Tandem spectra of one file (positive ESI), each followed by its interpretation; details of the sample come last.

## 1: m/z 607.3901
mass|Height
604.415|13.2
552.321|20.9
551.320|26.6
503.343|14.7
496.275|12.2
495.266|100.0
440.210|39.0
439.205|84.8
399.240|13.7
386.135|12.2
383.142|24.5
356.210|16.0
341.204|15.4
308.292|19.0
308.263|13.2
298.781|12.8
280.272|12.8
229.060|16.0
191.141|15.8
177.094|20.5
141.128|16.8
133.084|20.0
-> Best ion formula, uncertain: C38H56O4P+. Elutes at 579 s.
Peak formulas, by exact mass: 141.128 = C9H17O+; 383.142 = C22H24O4P+; 439.205 = C26H32O4P+; 495.266 = C30H40O4P+

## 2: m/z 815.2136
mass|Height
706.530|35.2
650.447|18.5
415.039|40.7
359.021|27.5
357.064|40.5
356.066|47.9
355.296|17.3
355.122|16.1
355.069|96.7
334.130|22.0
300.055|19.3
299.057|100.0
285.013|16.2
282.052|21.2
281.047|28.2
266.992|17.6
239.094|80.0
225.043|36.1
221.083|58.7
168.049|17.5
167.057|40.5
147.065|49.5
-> Reads as siloxane background ion. Elutes at 570 s.

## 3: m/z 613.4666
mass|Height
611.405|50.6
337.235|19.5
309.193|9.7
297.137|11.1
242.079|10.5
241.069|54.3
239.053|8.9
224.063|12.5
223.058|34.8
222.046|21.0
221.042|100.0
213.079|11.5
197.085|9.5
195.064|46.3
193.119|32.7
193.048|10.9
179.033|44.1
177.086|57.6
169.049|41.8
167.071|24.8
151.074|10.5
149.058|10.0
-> Best ion formula, uncertain: C35H65O8+. Elutes at 555 s.
Peak formulas, by exact mass: 167.071 = C9H11O3+; 169.049 = C8H9O4+; 179.033 = C9H7O4+; 193.048 = C10H9O4+; 195.064 = C10H11O4+; 221.042 = C11H9O5+; 223.058 = C11H11O5+; 239.053 = C11H11O6+; 241.069 = C11H13O6+; 337.235 = C20H33O4+

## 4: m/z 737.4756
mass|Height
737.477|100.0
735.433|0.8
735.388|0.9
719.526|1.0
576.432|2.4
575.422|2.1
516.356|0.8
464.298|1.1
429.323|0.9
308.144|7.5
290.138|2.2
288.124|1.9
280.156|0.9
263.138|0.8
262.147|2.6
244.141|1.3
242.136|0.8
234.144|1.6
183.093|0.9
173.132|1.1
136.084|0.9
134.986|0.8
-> Precursor loses C6H10O5 to 575.422. Low-mass fragments fit 173.132 C13H17+. Elutes at 569 s.

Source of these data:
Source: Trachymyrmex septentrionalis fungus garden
Acquired on: maXis
Method: C18 UHPLC, maXis Q-TOF ESI
Extract: DCM:MeOH 2:1
Material: fungus garden
Dataset: 20180213 NSF FGA metadata MassIVE
